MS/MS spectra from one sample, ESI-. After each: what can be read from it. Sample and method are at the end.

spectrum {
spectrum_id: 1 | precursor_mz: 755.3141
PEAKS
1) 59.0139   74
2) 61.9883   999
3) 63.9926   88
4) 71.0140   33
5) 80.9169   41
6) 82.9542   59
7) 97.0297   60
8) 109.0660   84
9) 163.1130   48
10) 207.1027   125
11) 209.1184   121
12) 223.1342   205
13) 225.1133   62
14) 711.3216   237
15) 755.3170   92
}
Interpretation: Small ions: 109.0660 C7H9O-, 97.0297 C5H5O2-, 59.0139 C2H3O2-. CE 27.5.

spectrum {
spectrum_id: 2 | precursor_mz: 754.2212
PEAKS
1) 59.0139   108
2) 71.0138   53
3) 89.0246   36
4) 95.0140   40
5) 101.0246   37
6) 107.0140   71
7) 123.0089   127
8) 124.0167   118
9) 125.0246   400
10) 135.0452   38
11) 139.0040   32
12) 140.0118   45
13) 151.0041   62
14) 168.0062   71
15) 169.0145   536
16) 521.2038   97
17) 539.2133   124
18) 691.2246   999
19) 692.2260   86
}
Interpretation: Best ion formula, uncertain: C33H40NO19-. CE 27.5.
Assigned peaks: 539.2133 C26H35O12- | 521.2038 C26H33O11- | 169.0145 C7H5O5- | 125.0246 C6H5O3- | 124.0167 C6H4O3-• | 95.0140 C5H3O2- | 71.0138 C3H3O2- | 59.0139 C2H3O2-

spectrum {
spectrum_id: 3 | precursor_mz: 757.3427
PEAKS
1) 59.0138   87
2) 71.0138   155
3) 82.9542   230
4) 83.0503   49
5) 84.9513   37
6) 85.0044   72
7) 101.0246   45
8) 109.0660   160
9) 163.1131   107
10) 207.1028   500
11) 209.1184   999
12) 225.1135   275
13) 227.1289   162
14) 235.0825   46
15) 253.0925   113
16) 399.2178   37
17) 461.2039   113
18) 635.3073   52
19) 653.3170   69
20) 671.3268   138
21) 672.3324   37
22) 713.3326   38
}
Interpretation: Best ion formula, uncertain: C34H58ClO16-. CE 27.5.
Assigned peaks: 461.2039 C21H33O11- | 253.0925 C9H17O8- | 235.0825 C9H15O7- | 227.1289 C12H19O4- | 225.1135 C12H17O4- | 209.1184 C12H17O3- | 207.1028 C12H15O3- | 163.1131 C11H15O- | 109.0660 C7H9O- | 101.0246 C4H5O3- | 83.0503 C5H7O- | 82.9542 ClO3- | 71.0138 C3H3O2- | 59.0138 C2H3O2-

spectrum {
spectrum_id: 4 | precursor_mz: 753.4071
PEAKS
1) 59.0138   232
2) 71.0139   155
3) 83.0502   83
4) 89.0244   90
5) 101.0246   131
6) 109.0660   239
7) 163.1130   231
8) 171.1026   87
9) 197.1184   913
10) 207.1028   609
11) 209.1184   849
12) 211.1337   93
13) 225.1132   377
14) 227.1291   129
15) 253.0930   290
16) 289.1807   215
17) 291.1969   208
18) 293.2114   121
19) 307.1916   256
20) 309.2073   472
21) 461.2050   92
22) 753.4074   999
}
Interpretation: C39H61O14-; most likely C39H62O14 as [M-H]-. No structure assigned. CE 27.5.
Assigned peaks: 753.4074 precursor | 461.2050 C21H33O11- | 309.2073 C18H29O4- | 307.1916 C18H27O4- | 293.2114 C18H29O3- | 291.1969 C18H27O3- | 289.1807 C18H25O3- | 253.0930 C9H17O8- | 227.1291 C12H19O4- | 225.1132 C12H17O4- | 211.1337 C12H19O3- | 209.1184 C12H17O3- | 207.1028 C12H15O3- | 197.1184 C11H17O3- | 171.1026 C9H15O3- | 163.1130 C11H15O- | 109.0660 C7H9O- | 101.0246 C4H5O3- | 89.0244 C3H5O3- | 83.0502 C5H7O- | 71.0139 C3H3O2- | 59.0138 C2H3O2-

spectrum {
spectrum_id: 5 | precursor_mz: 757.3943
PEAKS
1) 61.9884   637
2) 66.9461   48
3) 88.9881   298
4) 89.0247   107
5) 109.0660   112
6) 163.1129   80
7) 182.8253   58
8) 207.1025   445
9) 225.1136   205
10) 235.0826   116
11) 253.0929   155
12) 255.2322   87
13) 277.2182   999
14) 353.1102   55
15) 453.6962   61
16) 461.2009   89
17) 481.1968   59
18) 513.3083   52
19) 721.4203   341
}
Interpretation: Mass differences fit HCl to 721.4203. Small ions: 163.1129 C11H15O-, 109.0660 C7H9O-, 89.0247 C3H5O3-. CE 27.5.

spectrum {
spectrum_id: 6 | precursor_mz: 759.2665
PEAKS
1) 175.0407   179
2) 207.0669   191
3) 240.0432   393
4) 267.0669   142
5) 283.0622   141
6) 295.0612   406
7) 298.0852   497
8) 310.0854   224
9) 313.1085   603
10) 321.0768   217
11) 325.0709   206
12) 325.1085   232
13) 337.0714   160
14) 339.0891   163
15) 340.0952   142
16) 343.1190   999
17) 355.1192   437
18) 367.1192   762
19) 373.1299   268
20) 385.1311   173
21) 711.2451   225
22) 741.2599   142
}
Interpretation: Best ion formula, uncertain: C41H43O14-. CE 27.5.
Assigned peaks: 711.2451 C40H39O12- (loss of CH4O2) | 385.1311 C21H21O7- | 373.1299 C20H21O7- | 367.1192 C21H19O6- | 355.1192 C20H19O6- | 343.1190 C19H19O6- | 340.0952 C19H16O6-• | 339.0891 C19H15O6- | 337.0714 C19H13O6- | 325.1085 C19H17O5- | 325.0709 C18H13O6- | 321.0768 C19H13O5- | 313.1085 C18H17O5- | 310.0854 C18H14O5-• | 298.0852 C17H14O5-• | 295.0612 C17H11O5- | 283.0622 C16H11O5- | 267.0669 C16H11O4- | 240.0432 C14H8O4-• | 207.0669 C11H11O4- | 175.0407 C10H7O3-

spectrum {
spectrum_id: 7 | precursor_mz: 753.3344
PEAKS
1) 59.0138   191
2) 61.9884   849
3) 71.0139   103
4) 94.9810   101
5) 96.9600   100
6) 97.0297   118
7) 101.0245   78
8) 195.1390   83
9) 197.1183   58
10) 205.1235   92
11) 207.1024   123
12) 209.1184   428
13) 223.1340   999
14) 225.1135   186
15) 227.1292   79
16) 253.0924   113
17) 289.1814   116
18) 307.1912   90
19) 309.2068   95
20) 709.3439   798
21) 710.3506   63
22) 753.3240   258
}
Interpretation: Best ion formula, uncertain: C37H53O16-. CE 27.5.
Assigned peaks: 709.3439 C36H53O14- (loss of CO2) | 309.2068 C18H29O4- | 307.1912 C18H27O4- | 289.1814 C18H25O3- | 253.0924 C9H17O8- | 227.1292 C12H19O4- | 225.1135 C12H17O4- | 223.1340 C13H19O3- | 209.1184 C12H17O3- | 207.1024 C12H15O3- | 205.1235 C13H17O2- | 197.1183 C11H17O3- | 195.1390 C12H19O2- | 101.0245 C4H5O3- | 97.0297 C5H5O2- | 71.0139 C3H3O2- | 59.0138 C2H3O2-

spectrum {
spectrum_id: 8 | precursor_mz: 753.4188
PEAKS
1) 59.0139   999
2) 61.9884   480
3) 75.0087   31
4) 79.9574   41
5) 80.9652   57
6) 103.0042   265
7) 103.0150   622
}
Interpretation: Small ions: 103.0042 C3H3O4-, 59.0139 C2H3O2-. CE 27.5.

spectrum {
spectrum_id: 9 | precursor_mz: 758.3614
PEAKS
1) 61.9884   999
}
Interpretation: Ranked ion formulas (unconfirmed): C36H56NO16- (score 0.82, explains 93%). CE 27.5.

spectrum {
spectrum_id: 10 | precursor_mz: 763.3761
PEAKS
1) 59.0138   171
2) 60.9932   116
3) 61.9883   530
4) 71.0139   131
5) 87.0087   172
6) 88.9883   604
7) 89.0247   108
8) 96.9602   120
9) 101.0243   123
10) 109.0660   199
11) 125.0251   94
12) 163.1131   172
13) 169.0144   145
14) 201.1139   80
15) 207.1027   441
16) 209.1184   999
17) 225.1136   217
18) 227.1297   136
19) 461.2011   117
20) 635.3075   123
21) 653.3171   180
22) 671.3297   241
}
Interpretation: Small ions: 163.1131 C11H15O-, 125.0251 C6H5O3-, 109.0660 C7H9O-, 101.0243 C4H5O3-, 89.0247 C3H5O3-, 87.0087 C3H3O3-, 71.0139 C3H3O2-, 59.0138 C2H3O2-. CE 27.5.

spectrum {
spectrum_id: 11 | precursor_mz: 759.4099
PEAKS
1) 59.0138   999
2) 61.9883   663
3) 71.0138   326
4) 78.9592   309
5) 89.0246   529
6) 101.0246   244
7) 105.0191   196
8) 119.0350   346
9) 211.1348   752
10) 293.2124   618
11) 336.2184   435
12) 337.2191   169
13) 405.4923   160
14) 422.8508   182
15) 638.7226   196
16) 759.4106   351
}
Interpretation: Small ions: 105.0191 C3H5O4-, 101.0246 C4H5O3-, 89.0246 C3H5O3-, 71.0138 C3H3O2-, 59.0138 C2H3O2-. Commonly read as 89.0246 (lactate), though other structures fit. CE 27.5.

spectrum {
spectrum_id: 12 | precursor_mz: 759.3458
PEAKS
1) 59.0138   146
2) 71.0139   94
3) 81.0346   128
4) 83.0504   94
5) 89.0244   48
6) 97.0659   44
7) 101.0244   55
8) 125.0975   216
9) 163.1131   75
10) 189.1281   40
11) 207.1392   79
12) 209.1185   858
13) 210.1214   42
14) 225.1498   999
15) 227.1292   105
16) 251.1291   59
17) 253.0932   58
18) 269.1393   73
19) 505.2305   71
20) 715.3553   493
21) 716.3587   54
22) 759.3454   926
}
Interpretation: Mass differences fit CO2 to 715.3553. Ranked ion formulas (unconfirmed): C36H55O17- (score 0.69, explains 94%). The first would be C36H56O17 as [M-H]-. If C36H55O17-: assigned ions: 715.3553 C35H55O15-, 505.2305 C23H37O12-, 269.1393 C14H21O5-, 253.0932 C9H17O8-, 251.1291 C14H19O4-, 227.1292 C12H19O4-, 225.1498 C13H21O3-, 209.1185 C12H17O3-, 207.1392 C13H19O2-, 189.1281 C13H17O-, 163.1131 C11H15O-, 125.0975 C8H13O-, 101.0244 C4H5O3-, 97.0659 C6H9O-, 89.0244 C3H5O3-, 83.0504 C5H7O-, 81.0346 C5H5O-, 71.0139 C3H3O2-, 59.0138 C2H3O2-. CE 27.5.

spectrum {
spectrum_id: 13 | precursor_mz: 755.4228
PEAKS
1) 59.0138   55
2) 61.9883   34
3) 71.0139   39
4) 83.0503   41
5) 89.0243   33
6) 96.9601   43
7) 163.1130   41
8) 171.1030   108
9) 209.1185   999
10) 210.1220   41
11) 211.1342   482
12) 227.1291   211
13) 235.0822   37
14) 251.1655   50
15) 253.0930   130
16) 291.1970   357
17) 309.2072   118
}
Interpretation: Ranked ion formulas (unconfirmed): C39H63O14- (score 0.83, explains 91%). If C39H63O14-: fragment formulas: 309.2072 C18H29O4-, 291.1970 C18H27O3-, 253.0930 C9H17O8-, 251.1655 C15H23O3-, 227.1291 C12H19O4-, 211.1342 C12H19O3-, 209.1185 C12H17O3-, 171.1030 C9H15O3-, 163.1130 C11H15O-, 83.0503 C5H7O-, 59.0138 C2H3O2-. CE 27.5.

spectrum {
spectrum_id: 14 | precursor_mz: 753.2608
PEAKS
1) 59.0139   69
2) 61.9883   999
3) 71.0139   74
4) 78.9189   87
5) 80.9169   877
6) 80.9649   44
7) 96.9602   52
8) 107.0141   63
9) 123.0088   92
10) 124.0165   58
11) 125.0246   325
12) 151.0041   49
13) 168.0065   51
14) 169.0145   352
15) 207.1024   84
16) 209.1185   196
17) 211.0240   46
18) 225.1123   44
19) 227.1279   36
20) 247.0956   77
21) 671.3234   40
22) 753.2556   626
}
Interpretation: Small ions: 125.0246 C6H5O3-, 71.0139 C3H3O2-, 59.0139 C2H3O2-. CE 27.5.

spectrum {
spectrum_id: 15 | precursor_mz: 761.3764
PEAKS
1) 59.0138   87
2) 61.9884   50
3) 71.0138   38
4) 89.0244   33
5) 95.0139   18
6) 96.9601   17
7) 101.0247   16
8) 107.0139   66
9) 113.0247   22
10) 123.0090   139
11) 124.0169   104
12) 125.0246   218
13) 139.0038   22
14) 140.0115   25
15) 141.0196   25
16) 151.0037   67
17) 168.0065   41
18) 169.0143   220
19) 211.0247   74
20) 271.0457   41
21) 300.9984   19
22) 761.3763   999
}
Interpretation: Small ions: 141.0196 C6H5O4-, 125.0246 C6H5O3-, 113.0247 C5H5O3-, 101.0247 C4H5O3-, 95.0139 C5H3O2-, 89.0244 C3H5O3-, 71.0138 C3H3O2-, 59.0138 C2H3O2-. Commonly read as 89.0244 (lactate), though other structures fit. CE 27.5.

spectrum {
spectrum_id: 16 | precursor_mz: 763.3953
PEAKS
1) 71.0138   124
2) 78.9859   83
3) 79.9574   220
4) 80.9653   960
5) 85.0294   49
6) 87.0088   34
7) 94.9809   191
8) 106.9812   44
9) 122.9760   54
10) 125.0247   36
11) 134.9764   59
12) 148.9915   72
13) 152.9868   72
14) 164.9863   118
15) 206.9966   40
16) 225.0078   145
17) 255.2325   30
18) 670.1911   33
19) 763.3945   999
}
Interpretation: Tentatively the lipid SQDG 28:3;O2 (C37H64O14S, [M-H]-). CE 27.5.
Assigned peaks: 763.3945 precursor | 225.0078 C6H9O7S- | 206.9966 C6H7O6S- | 164.9863 C4H5O5S- | 152.9868 C3H5O5S- | 148.9915 C4H5O4S- | 134.9764 C3H3O4S- | 122.9760 C2H3O4S- | 106.9812 C2H3O3S- | 94.9809 CH3O3S- | 85.0294 C4H5O2- | 80.9653 HO3S- | 78.9859 CH3O2S- | 71.0138 C3H3O2-

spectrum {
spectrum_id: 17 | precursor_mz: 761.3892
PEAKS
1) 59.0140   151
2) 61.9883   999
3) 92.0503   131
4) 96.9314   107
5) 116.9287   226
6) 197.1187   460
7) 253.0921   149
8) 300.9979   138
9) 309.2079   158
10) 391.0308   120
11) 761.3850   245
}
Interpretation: Small ions: 92.0503 C6H6N-, 59.0140 C2H3O2-. CE 27.5.

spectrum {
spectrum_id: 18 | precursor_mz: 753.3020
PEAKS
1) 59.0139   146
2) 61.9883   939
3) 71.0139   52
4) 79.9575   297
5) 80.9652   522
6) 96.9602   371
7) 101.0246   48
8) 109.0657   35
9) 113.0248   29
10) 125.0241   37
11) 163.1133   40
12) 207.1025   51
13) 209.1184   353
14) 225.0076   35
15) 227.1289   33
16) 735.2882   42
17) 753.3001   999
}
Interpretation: Small ions: 101.0246 C4H5O3-, 71.0139 C3H3O2-, 59.0139 C2H3O2-. Ranked ion formulas (unconfirmed): C38H49N4O8S2- (score 0.09, explains 100%). CE 27.5.

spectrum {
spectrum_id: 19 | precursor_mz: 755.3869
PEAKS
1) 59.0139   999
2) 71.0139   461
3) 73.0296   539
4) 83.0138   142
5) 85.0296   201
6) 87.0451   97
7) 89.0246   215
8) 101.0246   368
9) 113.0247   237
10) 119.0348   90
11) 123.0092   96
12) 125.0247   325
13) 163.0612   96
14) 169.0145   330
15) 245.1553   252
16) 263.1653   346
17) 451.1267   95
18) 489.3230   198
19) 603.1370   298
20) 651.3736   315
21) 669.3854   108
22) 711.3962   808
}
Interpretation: Best ion formula, uncertain: C38H59O15-. CE 27.5.
Assigned peaks: 711.3962 C37H59O13- (loss of CO2) | 669.3854 C35H57O12- (loss of C3H2O3) | 651.3736 C35H55O11- | 489.3230 C29H45O6- | 451.1267 C21H23O11- | 263.1653 C16H23O3- | 245.1553 C16H21O2- | 169.0145 C7H5O5- | 163.0612 C6H11O5- | 125.0247 C6H5O3- | 119.0348 C4H7O4- | 113.0247 C5H5O3- | 101.0246 C4H5O3- | 89.0246 C3H5O3- | 87.0451 C4H7O2- | 85.0296 C4H5O2- | 83.0138 C4H3O2- | 73.0296 C3H5O2- | 71.0139 C3H3O2- | 59.0139 C2H3O2-

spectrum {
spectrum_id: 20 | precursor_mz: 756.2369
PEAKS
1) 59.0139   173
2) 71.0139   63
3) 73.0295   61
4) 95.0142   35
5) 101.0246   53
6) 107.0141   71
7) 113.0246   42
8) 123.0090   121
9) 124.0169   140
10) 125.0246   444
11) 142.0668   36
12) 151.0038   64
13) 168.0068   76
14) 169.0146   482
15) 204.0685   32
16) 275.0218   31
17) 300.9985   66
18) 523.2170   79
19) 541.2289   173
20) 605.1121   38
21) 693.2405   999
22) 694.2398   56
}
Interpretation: Ranked ion formulas (unconfirmed): C33H42NO19- (score 0.78, explains 94%). The first would be C33H43NO19 as [M-H]-. If C33H42NO19-: peaks explained: 541.2289 C26H37O12-, 523.2170 C26H35O11-, 169.0146 C7H5O5-, 125.0246 C6H5O3-, 113.0246 C5H5O3-, 101.0246 C4H5O3-, 73.0295 C3H5O2-, 71.0139 C3H3O2-, 59.0139 C2H3O2-. CE 27.5.

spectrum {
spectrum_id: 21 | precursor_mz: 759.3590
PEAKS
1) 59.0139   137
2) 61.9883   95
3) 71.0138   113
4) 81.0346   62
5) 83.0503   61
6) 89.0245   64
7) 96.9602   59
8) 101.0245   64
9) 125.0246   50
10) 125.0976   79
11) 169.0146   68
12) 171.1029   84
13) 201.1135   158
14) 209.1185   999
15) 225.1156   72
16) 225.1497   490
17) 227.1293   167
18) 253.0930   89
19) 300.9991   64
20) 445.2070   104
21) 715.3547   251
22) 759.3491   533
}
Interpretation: Small ions: 171.1029 C9H15O3-, 125.0976 C8H13O-, 101.0245 C4H5O3-, 89.0245 C3H5O3-, 83.0503 C5H7O-, 81.0346 C5H5O-, 71.0138 C3H3O2-, 59.0139 C2H3O2-. CE 27.5.

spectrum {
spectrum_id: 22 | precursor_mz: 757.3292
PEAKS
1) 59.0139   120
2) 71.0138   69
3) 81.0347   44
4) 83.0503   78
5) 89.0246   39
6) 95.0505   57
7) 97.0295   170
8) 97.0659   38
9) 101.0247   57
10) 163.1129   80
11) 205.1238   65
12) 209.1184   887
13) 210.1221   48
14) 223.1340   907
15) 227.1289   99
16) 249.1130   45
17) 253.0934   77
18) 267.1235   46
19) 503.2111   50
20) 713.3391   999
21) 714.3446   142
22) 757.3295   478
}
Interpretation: C36H53O17-; most likely C36H54O17 as [M-H]-. No structure assigned. CE 27.5.
Assigned peaks: 757.3295 precursor | 713.3391 C35H53O15- (loss of CO2) | 267.1235 C14H19O5- | 253.0934 C9H17O8- | 249.1130 C14H17O4- | 227.1289 C12H19O4- | 223.1340 C13H19O3- | 209.1184 C12H17O3- | 205.1238 C13H17O2- | 163.1129 C11H15O- | 101.0247 C4H5O3- | 97.0295 C5H5O2- | 95.0505 C6H7O- | 83.0503 C5H7O- | 81.0347 C5H5O- | 71.0138 C3H3O2- | 59.0139 C2H3O2-

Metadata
Organism listed for the study: Stachyurus yunnanensis
Mass spectrometer: Q Exactive
Title: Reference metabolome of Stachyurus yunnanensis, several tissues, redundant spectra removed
